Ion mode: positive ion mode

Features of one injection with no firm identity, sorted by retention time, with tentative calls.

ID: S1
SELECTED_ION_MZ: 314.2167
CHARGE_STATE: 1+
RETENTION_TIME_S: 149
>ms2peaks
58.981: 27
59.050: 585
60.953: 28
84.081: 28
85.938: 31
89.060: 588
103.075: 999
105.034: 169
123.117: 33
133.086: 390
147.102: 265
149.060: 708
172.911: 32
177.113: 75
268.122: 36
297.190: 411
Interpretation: Likely hexaethylene glycol monomethyl ether, COCCOCCOCCOCCOCCOCCO (C13H28O7, [M+NH4]+). Likely class: Organooxygen compounds. Estimated probability 0.73.
Structure candidates for C13H28O7 [M+NH4]+, most likely first: 73% hexaethylene glycol monomethyl ether, COCCOCCOCCOCCOCCOCCO; 27% not listed
Assigned peaks: m/z 59.050 C3H7O+; m/z 89.060 C4H9O2+; m/z 103.075 C5H11O2+ from *CCOCCOC; m/z 105.034 C7H5O+; m/z 133.086 C6H13O3+; m/z 147.102 C7H15O3+ from *CCOCCOCCOC; m/z 149.060 C9H9O2+; m/z 297.190 C13H29O7+ (loss of NH3)

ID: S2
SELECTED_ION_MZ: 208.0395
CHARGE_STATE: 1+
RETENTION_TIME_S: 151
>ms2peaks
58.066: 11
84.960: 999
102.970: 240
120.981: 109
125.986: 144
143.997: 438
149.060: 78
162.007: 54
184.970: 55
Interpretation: Probably not a sample metabolite as such: calcium adduct ion, CaC7H10N3O2+. Estimated probability 0.80.

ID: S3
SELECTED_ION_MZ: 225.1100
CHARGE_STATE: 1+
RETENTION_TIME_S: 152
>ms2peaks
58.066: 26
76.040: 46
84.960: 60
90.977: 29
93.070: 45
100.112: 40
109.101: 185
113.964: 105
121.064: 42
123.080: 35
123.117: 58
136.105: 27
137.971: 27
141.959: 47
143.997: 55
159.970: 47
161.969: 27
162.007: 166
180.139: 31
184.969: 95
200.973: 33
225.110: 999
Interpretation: Low-mass fragments fit 123.117 C9H15+, 109.101 C8H13+, 76.040 C2H6NO2+, 58.066 C3H8N+. No formula scored well. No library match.

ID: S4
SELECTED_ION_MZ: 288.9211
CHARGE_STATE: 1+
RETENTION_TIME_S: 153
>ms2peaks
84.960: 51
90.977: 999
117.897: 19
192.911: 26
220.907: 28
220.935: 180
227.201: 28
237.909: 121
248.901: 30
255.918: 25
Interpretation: Likely inorganic or metal-containing ion. Estimated probability 0.80.

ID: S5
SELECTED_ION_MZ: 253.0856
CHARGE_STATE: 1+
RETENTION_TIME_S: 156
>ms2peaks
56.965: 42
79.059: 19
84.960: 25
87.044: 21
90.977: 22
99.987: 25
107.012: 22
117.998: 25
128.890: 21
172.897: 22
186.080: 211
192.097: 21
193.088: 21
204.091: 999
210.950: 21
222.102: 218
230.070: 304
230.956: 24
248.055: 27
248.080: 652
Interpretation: Probably not a sample metabolite as such: calcium adduct ion, CaC10H17N2O3+. Estimated probability 0.69.

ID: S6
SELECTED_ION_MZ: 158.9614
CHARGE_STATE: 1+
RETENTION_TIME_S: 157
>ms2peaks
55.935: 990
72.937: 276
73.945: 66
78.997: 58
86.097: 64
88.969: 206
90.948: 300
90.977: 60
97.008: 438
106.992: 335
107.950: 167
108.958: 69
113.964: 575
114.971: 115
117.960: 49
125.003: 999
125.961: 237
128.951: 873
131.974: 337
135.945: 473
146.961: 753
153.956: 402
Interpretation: Likely inorganic or metal-containing ion. Estimated probability 0.80.

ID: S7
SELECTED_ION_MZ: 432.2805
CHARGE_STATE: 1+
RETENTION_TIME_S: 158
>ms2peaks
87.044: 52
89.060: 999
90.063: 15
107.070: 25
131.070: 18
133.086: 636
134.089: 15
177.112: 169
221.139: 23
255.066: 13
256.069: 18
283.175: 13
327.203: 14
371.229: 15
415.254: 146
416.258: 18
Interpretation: Likely Nonaethylene glycol, OCCOCCOCCOCCOCCOCCOCCOCCOCCO (C18H38O10, [M+NH4]+). Likely class: Organooxygen compounds. Estimated probability 0.71.
Structure candidates for C18H38O10 [M+NH4]+, most likely first: 71% Nonaethylene glycol, OCCOCCOCCOCCOCCOCCOCCOCCOCCO; 29% not listed
Assigned peaks: m/z 87.044 C4H7O2+; m/z 89.060 C4H9O2+ from *CCOCCO; m/z 133.086 C6H13O3+ from *CCOCCOCCO; m/z 177.112 C8H17O4+ from *CCOCCOCCOCCO; m/z 415.254 C18H39O10+ (loss of NH3)

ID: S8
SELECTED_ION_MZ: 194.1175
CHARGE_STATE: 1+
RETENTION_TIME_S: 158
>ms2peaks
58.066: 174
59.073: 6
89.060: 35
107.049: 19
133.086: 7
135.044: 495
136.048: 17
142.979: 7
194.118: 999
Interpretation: Tentatively (4-carboxyphenyl)methyl-trimethylazanium, C[N+](C)(C)Cc1ccc(C(=O)O)cc1 (C11H16NO2, [M]+). Estimated probability 0.58.
Structure candidates for C11H16NO2 [M]+, most likely first: 58% (4-carboxyphenyl)methyl-trimethylazanium, C[N+](C)(C)Cc1ccc(C(=O)O)cc1; 6% (3-carboxyphenyl)methyl-trimethylazanium, C[N+](C)(C)Cc1cccc(C(=O)O)c1; 36% not listed
Assigned peaks: m/z 58.066 C3H8N+; m/z 135.044 C8H7O2+ (loss of C3H9N); m/z 194.118 precursor

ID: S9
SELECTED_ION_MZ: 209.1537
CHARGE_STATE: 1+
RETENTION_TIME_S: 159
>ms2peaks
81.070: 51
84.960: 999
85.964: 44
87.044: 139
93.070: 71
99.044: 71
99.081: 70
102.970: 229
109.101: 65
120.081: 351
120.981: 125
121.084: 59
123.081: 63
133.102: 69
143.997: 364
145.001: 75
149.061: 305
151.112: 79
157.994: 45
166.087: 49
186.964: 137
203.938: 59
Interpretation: Low-mass fragments fit 151.112 C10H15O+, 133.102 C10H13+, 123.081 C8H11O+, 109.101 C8H13+, 99.081 C6H11O+, 99.044 C5H7O2+, 93.070 C7H9+, 87.044 C4H7O2+, 81.070 C6H9+. No formula scored well. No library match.

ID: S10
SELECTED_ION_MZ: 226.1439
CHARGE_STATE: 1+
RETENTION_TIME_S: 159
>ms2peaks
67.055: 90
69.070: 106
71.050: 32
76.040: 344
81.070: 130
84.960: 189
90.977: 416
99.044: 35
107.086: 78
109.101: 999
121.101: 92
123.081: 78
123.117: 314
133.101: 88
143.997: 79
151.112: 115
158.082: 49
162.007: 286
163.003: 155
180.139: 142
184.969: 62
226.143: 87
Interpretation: Ion C12H20NO3+, likely [M+H]+ of C12H19NO3; structure open. Likely class: Carboxylic acids and derivatives. Estimated probability 0.72.
Assigned peaks: m/z 67.055 C5H7+; m/z 69.070 C5H9+; m/z 76.040 C2H6NO2+; m/z 81.070 C6H9+; m/z 107.086 C8H11+; m/z 109.101 C8H13+; m/z 121.101 C9H13+; m/z 123.081 C8H11O+; m/z 123.117 C9H15+; m/z 133.101 C10H13+ (loss of C2H7NO3); m/z 151.112 C10H15O+ (loss of C2H5NO2); m/z 158.082 C7H12NO3+ (loss of C5H8); m/z 180.139 C11H18NO+ (loss of CH2O2); m/z 226.143 precursor

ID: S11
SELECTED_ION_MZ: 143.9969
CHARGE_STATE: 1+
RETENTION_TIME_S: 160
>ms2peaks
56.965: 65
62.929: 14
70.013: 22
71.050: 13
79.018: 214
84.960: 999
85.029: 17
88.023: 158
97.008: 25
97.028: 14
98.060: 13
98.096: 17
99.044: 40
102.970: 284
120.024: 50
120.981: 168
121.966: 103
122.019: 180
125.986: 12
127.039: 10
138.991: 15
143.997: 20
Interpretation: Likely inorganic or metal-containing ion. A better scan would help confirm this. Estimated probability 0.78.

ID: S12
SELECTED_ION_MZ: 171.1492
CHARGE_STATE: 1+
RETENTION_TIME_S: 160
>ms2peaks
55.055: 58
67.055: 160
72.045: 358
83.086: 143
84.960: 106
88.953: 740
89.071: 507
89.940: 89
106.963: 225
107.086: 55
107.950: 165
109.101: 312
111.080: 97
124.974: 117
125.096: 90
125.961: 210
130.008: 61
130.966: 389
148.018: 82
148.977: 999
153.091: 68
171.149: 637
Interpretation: Ion C9H19N2O+, likely [M+H]+ of C9H18N2O; structure open. Some main peaks are unassigned, so the spectrum may be mixed.

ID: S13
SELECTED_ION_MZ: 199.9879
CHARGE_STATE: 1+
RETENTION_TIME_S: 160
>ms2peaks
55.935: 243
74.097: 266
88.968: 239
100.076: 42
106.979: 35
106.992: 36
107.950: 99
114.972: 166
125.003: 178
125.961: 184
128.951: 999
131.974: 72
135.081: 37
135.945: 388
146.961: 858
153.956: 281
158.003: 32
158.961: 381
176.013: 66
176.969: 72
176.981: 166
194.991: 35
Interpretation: Likely inorganic or metal-containing ion. Estimated probability 0.80.

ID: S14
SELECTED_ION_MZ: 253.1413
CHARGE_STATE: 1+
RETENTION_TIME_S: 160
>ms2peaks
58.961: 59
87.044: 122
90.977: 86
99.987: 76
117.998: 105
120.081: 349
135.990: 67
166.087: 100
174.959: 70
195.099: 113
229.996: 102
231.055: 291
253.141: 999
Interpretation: Low-mass fragments fit 120.081 C8H10N+, 87.044 C4H7O2+. No formula scored well. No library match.

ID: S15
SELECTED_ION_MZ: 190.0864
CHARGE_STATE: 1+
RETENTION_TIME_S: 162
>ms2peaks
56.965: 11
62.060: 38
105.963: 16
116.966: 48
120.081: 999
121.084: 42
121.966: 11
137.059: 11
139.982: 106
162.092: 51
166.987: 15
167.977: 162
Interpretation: Tentatively N-acetylphenylalanine, CC(=O)NC(Cc1ccccc1)C(=O)O (C11H13NO3, [M+H-H2O]+). Likely class: Carboxylic acids and derivatives. Estimated probability 0.60.
Structure candidates, most likely first: 60% N-acetylphenylalanine, CC(=O)NC(Cc1ccccc1)C(=O)O as [M+H-H2O]+; 7% 4-benzyl-2-methyl-4H-1,3-oxazol-5-one, CC1=NC(Cc2ccccc2)C(=O)O1 as [M+H]+; 33% not listed
Assigned peaks: m/z 120.081 C8H10N+ (loss of C3H2O2); m/z 162.092 C10H12NO+ (loss of CO)

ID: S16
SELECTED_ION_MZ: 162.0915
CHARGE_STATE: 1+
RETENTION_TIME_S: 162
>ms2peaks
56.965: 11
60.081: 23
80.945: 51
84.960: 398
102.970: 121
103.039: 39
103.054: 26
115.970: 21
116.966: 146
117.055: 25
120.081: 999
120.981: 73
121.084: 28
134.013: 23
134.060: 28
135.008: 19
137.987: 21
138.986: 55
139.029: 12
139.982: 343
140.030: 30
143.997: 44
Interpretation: Tentative composition C10H12NO+. May be an in-source fragment.

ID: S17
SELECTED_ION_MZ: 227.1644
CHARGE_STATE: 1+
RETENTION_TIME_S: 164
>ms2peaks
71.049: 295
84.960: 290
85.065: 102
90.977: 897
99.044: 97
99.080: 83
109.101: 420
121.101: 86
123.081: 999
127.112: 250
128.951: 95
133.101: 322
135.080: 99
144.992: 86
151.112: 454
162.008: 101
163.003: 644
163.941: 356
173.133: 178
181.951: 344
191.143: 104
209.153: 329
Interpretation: Ion C13H23O3+, likely [M+H]+ of C13H22O3; structure open. A better scan would help confirm this. Estimated probability 0.92.
Assigned peaks: m/z 71.049 C4H7O+; m/z 85.065 C5H9O+; m/z 99.044 C5H7O2+; m/z 99.080 C6H11O+; m/z 109.101 C8H13+; m/z 121.101 C9H13+; m/z 123.081 C8H11O+; m/z 127.112 C8H15O+; m/z 133.101 C10H13+ (loss of C3H10O3); m/z 151.112 C10H15O+ (loss of C3H8O2); m/z 173.133 C13H17+ (loss of 3 H2O); m/z 191.143 C13H19O+ (loss of 2 H2O); m/z 209.153 C13H21O2+ (loss of H2O)

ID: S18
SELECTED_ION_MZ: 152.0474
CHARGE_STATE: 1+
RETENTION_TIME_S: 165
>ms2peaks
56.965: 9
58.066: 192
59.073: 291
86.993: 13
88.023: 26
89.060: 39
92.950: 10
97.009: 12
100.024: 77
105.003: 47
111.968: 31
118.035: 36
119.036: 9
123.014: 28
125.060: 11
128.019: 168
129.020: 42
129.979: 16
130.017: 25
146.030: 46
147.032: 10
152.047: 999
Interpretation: Tentative composition C6H11KNO+. This ion alone may not settle the call.

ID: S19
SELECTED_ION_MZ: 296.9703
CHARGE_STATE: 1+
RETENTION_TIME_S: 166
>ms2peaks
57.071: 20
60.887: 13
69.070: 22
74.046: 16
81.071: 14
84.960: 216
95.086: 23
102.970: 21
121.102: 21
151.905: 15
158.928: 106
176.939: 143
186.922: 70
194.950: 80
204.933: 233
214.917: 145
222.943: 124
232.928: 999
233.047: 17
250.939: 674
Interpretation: Likely inorganic or metal-containing ion. Estimated probability 0.80.

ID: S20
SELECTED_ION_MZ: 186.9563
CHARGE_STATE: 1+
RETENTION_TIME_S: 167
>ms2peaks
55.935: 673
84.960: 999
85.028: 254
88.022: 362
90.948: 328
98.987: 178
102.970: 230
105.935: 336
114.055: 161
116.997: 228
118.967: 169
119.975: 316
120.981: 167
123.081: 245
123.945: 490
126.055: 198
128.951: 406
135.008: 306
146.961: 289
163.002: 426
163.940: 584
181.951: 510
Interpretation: Likely inorganic or metal-containing ion. Estimated probability 0.80.

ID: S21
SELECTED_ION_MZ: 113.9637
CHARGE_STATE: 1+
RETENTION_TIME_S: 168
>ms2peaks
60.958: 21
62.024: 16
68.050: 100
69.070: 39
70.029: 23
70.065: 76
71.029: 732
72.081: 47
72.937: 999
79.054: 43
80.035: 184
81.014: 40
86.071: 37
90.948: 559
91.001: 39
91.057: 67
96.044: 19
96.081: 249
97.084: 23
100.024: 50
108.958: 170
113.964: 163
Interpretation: Probably not a sample metabolite as such: iron adduct ion, FeC2H4NO+. Estimated probability 0.97.

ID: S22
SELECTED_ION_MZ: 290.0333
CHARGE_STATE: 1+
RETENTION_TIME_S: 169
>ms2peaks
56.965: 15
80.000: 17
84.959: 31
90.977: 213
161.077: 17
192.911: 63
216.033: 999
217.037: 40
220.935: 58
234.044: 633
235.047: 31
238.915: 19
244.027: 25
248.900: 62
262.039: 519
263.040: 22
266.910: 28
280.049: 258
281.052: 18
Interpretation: Probably not a sample metabolite as such: calcium adduct ion, CaC12H12NO5+. Estimated probability 0.55.
